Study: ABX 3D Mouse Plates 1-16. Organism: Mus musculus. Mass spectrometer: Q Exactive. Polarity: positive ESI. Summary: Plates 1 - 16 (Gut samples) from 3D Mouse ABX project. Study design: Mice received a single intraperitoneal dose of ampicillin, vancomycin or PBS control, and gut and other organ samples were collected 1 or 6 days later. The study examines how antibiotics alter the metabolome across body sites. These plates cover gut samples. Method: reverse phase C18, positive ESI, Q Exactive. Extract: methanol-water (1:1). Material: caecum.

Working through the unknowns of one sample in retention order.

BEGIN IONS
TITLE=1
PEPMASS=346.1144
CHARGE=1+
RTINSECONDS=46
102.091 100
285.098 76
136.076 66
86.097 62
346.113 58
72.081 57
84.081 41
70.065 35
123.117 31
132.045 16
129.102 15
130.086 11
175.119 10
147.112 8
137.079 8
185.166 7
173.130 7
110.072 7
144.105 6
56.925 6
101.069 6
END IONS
By mass alone: 147.112 C6H15N2O2+, 136.076 C8H10NO+, 123.117 C9H15+, 102.091 C5H12NO+, 86.097 C5H12N+, 84.081 C5H10N+, 72.081 C4H10N+, 70.065 C4H8N+. Possible markers: 136.076 (tyrosine immonium), 86.097 (leucine or isoleucine immonium), 84.081 (lysine or pipecolate immonium). Formula candidates: C15H16N5O5+ 0.42.

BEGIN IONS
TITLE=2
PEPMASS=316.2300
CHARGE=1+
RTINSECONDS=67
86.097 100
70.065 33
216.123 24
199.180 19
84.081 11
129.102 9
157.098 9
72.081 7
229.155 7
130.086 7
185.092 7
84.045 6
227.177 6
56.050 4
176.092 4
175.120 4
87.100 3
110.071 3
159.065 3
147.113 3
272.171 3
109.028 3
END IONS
By mass alone: 130.086 C6H12NO2+, 86.097 C5H12N+, 84.081 C5H10N+, 84.045 C4H6NO+, 72.081 C4H10N+, 70.065 C4H8N+. Possible markers: 86.097 (leucine or isoleucine immonium), 70.065 (proline immonium). Formula candidates: C17H34NO2S+ 0.18.

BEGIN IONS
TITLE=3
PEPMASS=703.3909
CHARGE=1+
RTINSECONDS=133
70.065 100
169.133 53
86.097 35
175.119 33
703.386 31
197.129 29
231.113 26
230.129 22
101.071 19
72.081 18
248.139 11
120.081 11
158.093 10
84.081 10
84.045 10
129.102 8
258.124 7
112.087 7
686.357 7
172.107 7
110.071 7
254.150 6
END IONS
By mass alone: 120.081 C8H10N+, 112.087 C5H10N3+, 101.071 C4H9N2O+, 86.097 C5H12N+, 84.081 C5H10N+, 84.045 C4H6NO+, 72.081 C4H10N+, 70.065 C4H8N+. Possible markers: 86.097 (leucine or isoleucine immonium), 70.065 (proline immonium).

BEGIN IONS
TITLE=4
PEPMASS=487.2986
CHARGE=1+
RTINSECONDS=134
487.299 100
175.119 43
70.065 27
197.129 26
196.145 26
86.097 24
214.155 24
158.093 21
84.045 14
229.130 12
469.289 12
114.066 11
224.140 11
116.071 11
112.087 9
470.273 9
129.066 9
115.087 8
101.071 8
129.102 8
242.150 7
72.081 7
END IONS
Losses from the precursor: NH3 to 470.273, H2O to 469.289. Likely formula C20H38N8O6 ([M+H]+, ion C20H39N8O6+). Class: Polypeptides. Estimated probability 0.89.

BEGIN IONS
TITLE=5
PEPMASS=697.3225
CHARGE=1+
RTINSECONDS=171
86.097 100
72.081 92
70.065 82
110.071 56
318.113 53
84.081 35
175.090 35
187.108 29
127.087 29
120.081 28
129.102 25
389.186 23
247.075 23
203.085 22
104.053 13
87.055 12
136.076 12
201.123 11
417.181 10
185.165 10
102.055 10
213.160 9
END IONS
By mass alone: 129.102 C6H13N2O+, 127.087 C6H11N2O+, 120.081 C8H10N+, 110.071 C5H8N3+, 86.097 C5H12N+, 84.081 C5H10N+, 72.081 C4H10N+, 70.065 C4H8N+. Possible markers: 120.081 (phenylalanine immonium), 110.071 (histidine immonium), 86.097 (leucine or isoleucine immonium).

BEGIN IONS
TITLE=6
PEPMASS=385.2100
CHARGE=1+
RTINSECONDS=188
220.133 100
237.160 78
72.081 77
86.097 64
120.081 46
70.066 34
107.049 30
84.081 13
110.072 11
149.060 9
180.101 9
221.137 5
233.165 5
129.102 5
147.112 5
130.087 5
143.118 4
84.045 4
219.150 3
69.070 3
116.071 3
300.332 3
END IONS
By mass alone: 120.081 C8H10N+, 110.072 C5H8N3+, 107.049 C7H7O+, 86.097 C5H12N+, 84.081 C5H10N+, 72.081 C4H10N+, 70.066 C4H8N+. Possible markers: 120.081 (phenylalanine immonium), 86.097 (leucine or isoleucine immonium), 70.066 (proline immonium).

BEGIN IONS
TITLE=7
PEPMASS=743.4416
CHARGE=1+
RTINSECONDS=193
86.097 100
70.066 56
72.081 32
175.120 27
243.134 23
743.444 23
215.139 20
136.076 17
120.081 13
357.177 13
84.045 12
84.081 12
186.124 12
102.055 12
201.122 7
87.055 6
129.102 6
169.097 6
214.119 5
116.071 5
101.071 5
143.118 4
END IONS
By mass alone: 136.076 C8H10NO+, 120.081 C8H10N+, 102.055 C4H8NO2+, 86.097 C5H12N+, 84.081 C5H10N+, 84.045 C4H6NO+, 72.081 C4H10N+, 70.066 C4H8N+. Possible markers: 136.076 (tyrosine immonium), 86.097 (leucine or isoleucine immonium), 70.066 (proline immonium).

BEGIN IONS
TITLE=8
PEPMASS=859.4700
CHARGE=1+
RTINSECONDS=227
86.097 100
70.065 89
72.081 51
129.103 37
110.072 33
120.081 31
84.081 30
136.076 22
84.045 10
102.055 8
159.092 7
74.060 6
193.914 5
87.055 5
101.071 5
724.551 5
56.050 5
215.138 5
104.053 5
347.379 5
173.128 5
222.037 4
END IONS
Best ion formula, uncertain: C45H63N8O9+. Another ion of the same compound would help confirm this. Estimated probability 0.78.

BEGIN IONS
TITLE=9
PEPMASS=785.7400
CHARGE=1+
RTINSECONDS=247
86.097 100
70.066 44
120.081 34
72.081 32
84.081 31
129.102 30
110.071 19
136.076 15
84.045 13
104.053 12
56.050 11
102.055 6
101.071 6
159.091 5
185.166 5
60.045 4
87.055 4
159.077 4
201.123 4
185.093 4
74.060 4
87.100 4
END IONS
By mass alone: 136.076 C8H10NO+, 129.102 C6H13N2O+, 120.081 C8H10N+, 110.071 C5H8N3+, 86.097 C5H12N+, 84.081 C5H10N+, 72.081 C4H10N+, 70.066 C4H8N+. Possible markers: 136.076 (tyrosine immonium), 120.081 (phenylalanine immonium), 110.071 (histidine immonium).

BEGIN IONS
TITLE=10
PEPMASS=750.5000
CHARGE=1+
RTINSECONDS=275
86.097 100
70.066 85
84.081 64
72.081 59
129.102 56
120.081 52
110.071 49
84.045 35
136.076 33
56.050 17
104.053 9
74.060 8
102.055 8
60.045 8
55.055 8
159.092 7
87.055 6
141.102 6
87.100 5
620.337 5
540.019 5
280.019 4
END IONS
By mass alone: 129.102 C6H13N2O+, 120.081 C8H10N+, 110.071 C5H8N3+, 86.097 C5H12N+, 84.081 C5H10N+, 84.045 C4H6NO+, 72.081 C4H10N+, 70.066 C4H8N+. Possible markers: 120.081 (phenylalanine immonium), 110.071 (histidine immonium), 86.097 (leucine or isoleucine immonium).

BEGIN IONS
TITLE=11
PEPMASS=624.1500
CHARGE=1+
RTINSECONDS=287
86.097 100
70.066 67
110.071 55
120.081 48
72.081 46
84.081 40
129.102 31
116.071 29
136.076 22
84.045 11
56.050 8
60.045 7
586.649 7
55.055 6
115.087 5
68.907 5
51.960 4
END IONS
By mass alone: 129.102 C6H13N2O+, 120.081 C8H10N+, 116.071 C5H10NO2+, 110.071 C5H8N3+, 86.097 C5H12N+, 84.081 C5H10N+, 72.081 C4H10N+, 70.066 C4H8N+. Possible markers: 120.081 (phenylalanine immonium), 110.071 (histidine immonium), 86.097 (leucine or isoleucine immonium). Formula candidates: C26H30N3O13S+ 0.21.

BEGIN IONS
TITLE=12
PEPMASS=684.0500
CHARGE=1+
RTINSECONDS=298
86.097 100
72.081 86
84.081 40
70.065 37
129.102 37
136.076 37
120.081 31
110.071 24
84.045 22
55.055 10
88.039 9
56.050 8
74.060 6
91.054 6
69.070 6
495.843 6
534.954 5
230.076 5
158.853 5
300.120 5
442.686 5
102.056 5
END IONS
By mass alone: 136.076 C8H10NO+, 129.102 C6H13N2O+, 120.081 C8H10N+, 110.071 C5H8N3+, 86.097 C5H12N+, 84.081 C5H10N+, 72.081 C4H10N+, 70.065 C4H8N+. Possible markers: 136.076 (tyrosine immonium), 120.081 (phenylalanine immonium), 110.071 (histidine immonium).

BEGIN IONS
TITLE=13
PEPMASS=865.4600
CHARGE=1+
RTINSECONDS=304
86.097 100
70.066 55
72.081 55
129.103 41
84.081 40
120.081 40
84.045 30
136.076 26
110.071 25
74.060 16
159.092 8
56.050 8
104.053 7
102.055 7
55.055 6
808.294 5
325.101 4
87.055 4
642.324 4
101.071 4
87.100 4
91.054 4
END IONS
By mass alone: 136.076 C8H10NO+, 129.103 C6H13N2O+, 120.081 C8H10N+, 86.097 C5H12N+, 84.081 C5H10N+, 84.045 C4H6NO+, 72.081 C4H10N+, 70.066 C4H8N+. Possible markers: 136.076 (tyrosine immonium), 120.081 (phenylalanine immonium), 86.097 (leucine or isoleucine immonium).

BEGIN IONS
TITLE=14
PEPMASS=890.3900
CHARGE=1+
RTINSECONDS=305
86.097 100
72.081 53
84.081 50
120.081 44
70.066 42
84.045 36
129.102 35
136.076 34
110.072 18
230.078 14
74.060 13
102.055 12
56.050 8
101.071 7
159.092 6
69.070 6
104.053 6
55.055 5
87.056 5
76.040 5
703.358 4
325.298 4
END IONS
By mass alone: 136.076 C8H10NO+, 129.102 C6H13N2O+, 120.081 C8H10N+, 86.097 C5H12N+, 84.081 C5H10N+, 84.045 C4H6NO+, 72.081 C4H10N+, 70.066 C4H8N+. Possible markers: 136.076 (tyrosine immonium), 120.081 (phenylalanine immonium), 86.097 (leucine or isoleucine immonium).

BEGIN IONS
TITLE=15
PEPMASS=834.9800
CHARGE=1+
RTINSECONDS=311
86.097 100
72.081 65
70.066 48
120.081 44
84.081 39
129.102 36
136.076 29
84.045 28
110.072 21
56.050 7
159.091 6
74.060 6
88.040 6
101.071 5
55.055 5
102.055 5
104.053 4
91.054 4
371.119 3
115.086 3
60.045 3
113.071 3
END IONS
By mass alone: 136.076 C8H10NO+, 129.102 C6H13N2O+, 120.081 C8H10N+, 86.097 C5H12N+, 84.081 C5H10N+, 84.045 C4H6NO+, 72.081 C4H10N+, 70.066 C4H8N+. Possible markers: 136.076 (tyrosine immonium), 120.081 (phenylalanine immonium), 86.097 (leucine or isoleucine immonium).

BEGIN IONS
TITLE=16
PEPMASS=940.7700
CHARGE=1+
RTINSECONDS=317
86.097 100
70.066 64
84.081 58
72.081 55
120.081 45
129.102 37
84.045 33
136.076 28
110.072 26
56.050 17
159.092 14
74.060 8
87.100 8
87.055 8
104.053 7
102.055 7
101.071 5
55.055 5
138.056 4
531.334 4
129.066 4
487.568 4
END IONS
By mass alone: 136.076 C8H10NO+, 129.102 C6H13N2O+, 120.081 C8H10N+, 86.097 C5H12N+, 84.081 C5H10N+, 84.045 C4H6NO+, 72.081 C4H10N+, 70.066 C4H8N+. Possible markers: 136.076 (tyrosine immonium), 120.081 (phenylalanine immonium), 86.097 (leucine or isoleucine immonium).

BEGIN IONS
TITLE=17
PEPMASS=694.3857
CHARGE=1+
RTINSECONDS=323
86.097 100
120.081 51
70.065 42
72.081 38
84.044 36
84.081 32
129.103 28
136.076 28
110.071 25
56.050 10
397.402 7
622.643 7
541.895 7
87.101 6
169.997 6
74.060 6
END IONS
By mass alone: 136.076 C8H10NO+, 129.103 C6H13N2O+, 120.081 C8H10N+, 86.097 C5H12N+, 84.081 C5H10N+, 84.044 C4H6NO+, 72.081 C4H10N+, 70.065 C4H8N+. Possible markers: 136.076 (tyrosine immonium), 120.081 (phenylalanine immonium), 86.097 (leucine or isoleucine immonium).
